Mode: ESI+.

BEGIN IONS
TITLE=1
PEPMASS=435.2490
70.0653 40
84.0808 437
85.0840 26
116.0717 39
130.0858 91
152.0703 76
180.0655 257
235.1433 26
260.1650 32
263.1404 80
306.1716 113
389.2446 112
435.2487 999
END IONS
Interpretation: Ion formula probably C23H35N2O6+. Likely class: Carboxylic acids and derivatives. It comes off at 461 s.
Peaks: 435.2487: C23H35N2O6+ (precursor) | 306.1716: C20H22N2O+• | 260.1650: C16H22NO2+ | 235.1433: C13H19N2O2+ | 180.0655: C9H10NO3+ | 152.0703: C8H10NO2+ | 130.0858: C6H12NO2+ | 84.0808: C5H10N+ | 70.0653: C4H8N+

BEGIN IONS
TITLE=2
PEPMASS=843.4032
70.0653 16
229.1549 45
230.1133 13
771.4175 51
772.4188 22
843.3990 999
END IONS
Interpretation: Likely formula C41H56N8O10 ([M+Na]+, ion C41H56N8NaO10+). This ion alone may not settle the call. It comes off at 441 s.
Peaks: 843.3990: C41H56N8NaO10+ (precursor) | 229.1549: C11H21N2O3+ | 70.0653: C4H8N+

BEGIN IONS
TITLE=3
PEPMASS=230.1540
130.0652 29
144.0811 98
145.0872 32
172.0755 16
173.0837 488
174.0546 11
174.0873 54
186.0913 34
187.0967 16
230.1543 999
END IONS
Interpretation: Tentatively 3-Methyl-2-pentyl-1H-quinolin-4-one, CCCCCc1[nH]c2ccccc2c(=O)c1C (C15H19NO, [M+H]+). Likely class: Quinolines and derivatives. It comes off at 463 s.
Peaks: 230.1543: C15H20NO+ (precursor) | 186.0913: C12H12NO+ | 173.0837: C11H11NO+• | 144.0811: C10H10N+ | 130.0652: C9H8N+
Candidates for C15H19NO [M+H]+, with the chance of each: 3-Methyl-2-pentyl-1H-quinolin-4-one, CCCCCc1[nH]c2ccccc2c(=O)c1C (0.62) | 1-Methyl-2-pentyl-4(1H)-quinolinone, CCCCCc1cc(=O)c2ccccc2n1C (0.04) | 2-methyl-3-pentyl-1H-quinolin-4-one, CCCCCc1c(C)[nH]c2ccccc2c1=O (0.04) | other (0.30)

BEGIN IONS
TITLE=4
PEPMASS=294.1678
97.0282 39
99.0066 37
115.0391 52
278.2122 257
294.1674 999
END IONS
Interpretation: Ion formula probably C14H25NNaO4+. This ion alone may not settle the call. It comes off at 461 s.

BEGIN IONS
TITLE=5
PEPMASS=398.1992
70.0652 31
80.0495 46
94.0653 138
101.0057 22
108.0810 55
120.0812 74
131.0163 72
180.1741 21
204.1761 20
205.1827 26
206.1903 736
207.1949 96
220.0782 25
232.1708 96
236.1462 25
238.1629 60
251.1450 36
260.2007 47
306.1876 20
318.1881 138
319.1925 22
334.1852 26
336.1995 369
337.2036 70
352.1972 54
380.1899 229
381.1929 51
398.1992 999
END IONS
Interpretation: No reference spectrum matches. Candidate ion formulas, none certain: C20H32NO5S+ 0.78. Assuming C20H32NO5S+: fragment formulas: 380.1899 C20H30NO4S+, 336.1995 C19H30NO2S+, 318.1881 C19H28NOS+, 260.2007 C17H26NO+, 238.1629 C14H24NS+, 206.1903 C14H24N+, 131.0163 C5H7O2S+, 120.0812 C8H10N+, 108.0810 C7H10N+, 94.0653 C6H8N+, 80.0495 C5H6N+, 70.0652 C4H8N+. Precursor loses H2O to 380.1899. It comes off at 437 s.

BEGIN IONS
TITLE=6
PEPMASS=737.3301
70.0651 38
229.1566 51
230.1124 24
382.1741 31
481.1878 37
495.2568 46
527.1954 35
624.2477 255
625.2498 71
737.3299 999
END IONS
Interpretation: Likely formula C35H50N6O8S ([M+Na]+, ion C35H50N6NaO8S+). Likely class: Polypeptides. This ion alone may not settle the call. It comes off at 440 s.
Peaks: 737.3299: C35H50N6NaO8S+ (precursor) | 229.1566: C14H22NaO+ | 70.0651: C4H8N+

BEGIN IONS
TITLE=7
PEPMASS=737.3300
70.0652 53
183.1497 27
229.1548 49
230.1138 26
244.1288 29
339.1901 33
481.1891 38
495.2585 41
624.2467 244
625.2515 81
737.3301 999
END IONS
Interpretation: Likely formula C35H50N6O8S ([M+Na]+, ion C35H50N6NaO8S+). This ion alone may not settle the call. It comes off at 438 s.
Peaks: 737.3301: C35H50N6NaO8S+ (precursor) | 339.1901: C16H24N6NaO+ | 244.1288: C10H18N3O4+ | 230.1138: C9H16N3O4+ | 229.1548: C11H21N2O3+ | 183.1497: C10H19N2O+ | 70.0652: C4H8N+

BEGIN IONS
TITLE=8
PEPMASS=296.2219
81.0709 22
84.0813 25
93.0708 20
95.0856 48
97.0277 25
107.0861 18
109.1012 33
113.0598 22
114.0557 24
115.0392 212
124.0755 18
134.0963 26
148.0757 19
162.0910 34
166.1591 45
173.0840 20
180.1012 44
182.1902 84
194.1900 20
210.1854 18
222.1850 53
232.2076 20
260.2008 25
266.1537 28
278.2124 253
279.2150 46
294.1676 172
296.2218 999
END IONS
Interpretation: Composition C17H30NO3+; not identified further. It comes off at 462 s.
Peaks: 296.2218: C17H30NO3+ (precursor) | 260.2008: C17H26NO+ | 222.1850: C14H24NO+ | 210.1854: C13H24NO+ | 194.1900: C13H24N+ | 182.1902: C12H24N+ | 180.1012: C10H14NO2+ | 166.1591: C11H20N+ | 162.0910: C10H12NO+ | 148.0757: C9H10NO+ | 134.0963: C9H12N+ | 124.0755: C7H10NO+ | 115.0392: C5H7O3+ | 114.0557: C5H8NO2+ | 113.0598: C6H9O2+ | 109.1012: C8H13+ | 107.0861: C8H11+ | 97.0277: C5H5O2+ | 95.0856: C7H11+ | 84.0813: C5H10N+

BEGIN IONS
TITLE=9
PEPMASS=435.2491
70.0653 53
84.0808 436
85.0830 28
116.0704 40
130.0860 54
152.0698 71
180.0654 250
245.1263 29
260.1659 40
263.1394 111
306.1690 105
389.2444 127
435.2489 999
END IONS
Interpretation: Ion formula probably C23H35N2O6+. Likely class: Carboxylic acids and derivatives. It comes off at 458 s.
Peaks: 435.2489: C23H35N2O6+ (precursor) | 389.2444: C22H33N2O4+ | 306.1690: C17H24NO4+ | 263.1394: C14H19N2O3+ | 180.0654: C9H10NO3+ | 152.0698: C8H10NO2+ | 130.0860: C6H12NO2+ | 116.0704: C5H10NO2+ | 84.0808: C5H10N+ | 70.0653: C4H8N+

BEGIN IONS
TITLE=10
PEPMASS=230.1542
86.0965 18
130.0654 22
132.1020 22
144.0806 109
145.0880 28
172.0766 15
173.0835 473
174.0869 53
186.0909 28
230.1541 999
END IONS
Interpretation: Tentatively 3-Methyl-2-pentyl-1H-quinolin-4-one, CCCCCc1[nH]c2ccccc2c(=O)c1C (C15H19NO, [M+H]+). It comes off at 462 s.
Peaks: 230.1541: C15H20NO+ (precursor) | 186.0909: C12H12NO+ | 173.0835: C11H11NO+• | 144.0806: C10H10N+ | 130.0654: C9H8N+
Candidates for C15H19NO [M+H]+, with the chance of each: 3-Methyl-2-pentyl-1H-quinolin-4-one, CCCCCc1[nH]c2ccccc2c(=O)c1C (0.62) | 1-Methyl-2-pentyl-4(1H)-quinolinone, CCCCCc1cc(=O)c2ccccc2n1C (0.04) | 2-methyl-3-pentyl-1H-quinolin-4-one, CCCCCc1c(C)[nH]c2ccccc2c1=O (0.04) | other (0.30)

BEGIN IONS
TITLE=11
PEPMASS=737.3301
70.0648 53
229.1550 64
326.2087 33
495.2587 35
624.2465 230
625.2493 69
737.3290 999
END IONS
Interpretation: Ion formula probably C35H50N6NaO8S+. This ion alone may not settle the call. It comes off at 437 s.
Peaks: 737.3290: C35H50N6NaO8S+ (precursor) | 326.2087: C19H29NNaO2+ | 229.1550: C11H21N2O3+ | 70.0648: C4H8N+

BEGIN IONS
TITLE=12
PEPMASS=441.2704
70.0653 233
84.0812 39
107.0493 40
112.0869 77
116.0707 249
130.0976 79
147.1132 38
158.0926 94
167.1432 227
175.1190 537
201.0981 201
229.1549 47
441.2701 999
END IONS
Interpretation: Likely formula C21H36N4O6 ([M+H]+, ion C21H37N4O6+). Likely class: Carboxylic acids and derivatives. It comes off at 445 s.
Peaks: 441.2701: C21H37N4O6+ (precursor) | 229.1549: C11H21N2O3+ | 201.0981: C7H13N4O3+ | 175.1190: C6H15N4O2+ | 167.1432: C11H19O+ | 158.0926: C6H12N3O2+ | 147.1132: C6H15N2O2+ | 130.0976: C5H12N3O+ | 116.0707: C5H10NO2+ | 112.0869: C5H10N3+ | 107.0493: C7H7O+ | 84.0812: C5H10N+ | 70.0653: C4H8N+

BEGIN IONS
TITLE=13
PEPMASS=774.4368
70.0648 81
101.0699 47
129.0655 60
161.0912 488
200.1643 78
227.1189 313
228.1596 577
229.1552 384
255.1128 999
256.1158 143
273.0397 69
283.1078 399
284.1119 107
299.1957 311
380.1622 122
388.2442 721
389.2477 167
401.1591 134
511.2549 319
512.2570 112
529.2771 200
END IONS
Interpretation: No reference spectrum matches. No formula scored well. Small ions: 129.0655 C5H9N2O2+, 70.0648 C4H8N+. It comes off at 432 s.

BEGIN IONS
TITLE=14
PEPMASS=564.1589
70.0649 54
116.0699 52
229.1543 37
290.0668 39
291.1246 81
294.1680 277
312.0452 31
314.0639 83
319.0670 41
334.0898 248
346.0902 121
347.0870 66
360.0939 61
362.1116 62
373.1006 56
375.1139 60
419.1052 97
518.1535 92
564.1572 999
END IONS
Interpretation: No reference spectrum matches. No formula scored well. Precursor loses CH2O2 to 518.1535. Small ions: 70.0649 C4H8N+. It comes off at 459 s.

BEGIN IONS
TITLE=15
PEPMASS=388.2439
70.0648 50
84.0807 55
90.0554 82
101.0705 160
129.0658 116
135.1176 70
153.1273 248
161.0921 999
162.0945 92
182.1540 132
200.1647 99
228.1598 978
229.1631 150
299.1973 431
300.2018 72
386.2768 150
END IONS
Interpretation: Likely formula C18H33N3O6 ([M+H]+, ion C18H34N3O6+). It comes off at 435 s.
Peaks: 299.1973: C15H27N2O4+ | 228.1598: C12H22NO3+ | 200.1647: C11H22NO2+ | 182.1540: C11H20NO+ | 161.0921: C6H13N2O3+ | 153.1273: C10H17O+ | 135.1176: C10H15+ | 129.0658: C5H9N2O2+ | 101.0705: C4H9N2O+ | 90.0554: C3H8NO2+ | 84.0807: C5H10N+ | 70.0648: C4H8N+
Candidates for C18H33N3O6 [M+H]+, with the chance of each: CCCCCCCC(O)CC(=O)NCC(=O)NC(C)C(=O)NC(C)C(=O)O (in silico) (0.19) | other (0.81)

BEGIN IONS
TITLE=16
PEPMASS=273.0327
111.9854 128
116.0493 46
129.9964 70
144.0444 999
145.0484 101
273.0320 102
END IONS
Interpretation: [M+H]+ of C13H8N2O3S, probably Indolokine A5, O=C(O)c1csc(C(=O)c2c[nH]c3ccccc23)n1. Likely class: Indoles and derivatives. It comes off at 450 s.
Peaks: 273.0320: C13H9N2O3S+ (precursor) | 144.0444: C9H6NO+ | 129.9964: C4H4NO2S+ | 116.0493: C8H6N+ | 111.9854: C4H2NOS+
Candidates for C13H8N2O3S [M+H]+, with the chance of each: Indolokine A5, O=C(O)c1csc(C(=O)c2c[nH]c3ccccc23)n1 (0.74) | 1H-indole-3-carbonyl 1,3-thiazole-4-carboxylate, O=C(OC(=O)c1c[nH]c2ccccc12)c1cscn1 (0.03) | other (0.23)

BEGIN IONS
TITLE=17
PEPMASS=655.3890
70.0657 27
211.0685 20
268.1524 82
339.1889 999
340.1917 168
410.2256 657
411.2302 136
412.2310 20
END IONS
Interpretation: Ion formula probably C30H56N4NaO10+. This scan alone may not settle the call. It comes off at 433 s.
Peaks: 410.2256: C18H33N3NaO6+ | 339.1889: C15H28N2NaO5+ | 268.1524: C12H23NNaO4+

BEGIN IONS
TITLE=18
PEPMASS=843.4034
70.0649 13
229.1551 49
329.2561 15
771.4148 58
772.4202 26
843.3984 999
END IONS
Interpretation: Ion formula probably C41H56N8NaO10+. This ion alone may not settle the call. It comes off at 442 s.
Peaks: 843.3984: C41H56N8NaO10+ (precursor) | 771.4148: C39H56N8NaO7+ | 329.2561: C19H34N2NaO+ | 229.1551: C11H21N2O3+ | 70.0649: C4H8N+

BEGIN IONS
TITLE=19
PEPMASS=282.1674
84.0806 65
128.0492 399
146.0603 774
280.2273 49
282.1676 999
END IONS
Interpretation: Composition C13H25NNaO4+; not identified further. This ion alone may not settle the call. It comes off at 437 s.

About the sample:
Organism: Burkholderia
MS platform: impact
Extract: solid-phase extraction
Time: 24 h
Strain: Burkholderia multivorans CF-1
Medium: LB
Dataset: Burkholderia trimethoprim LB
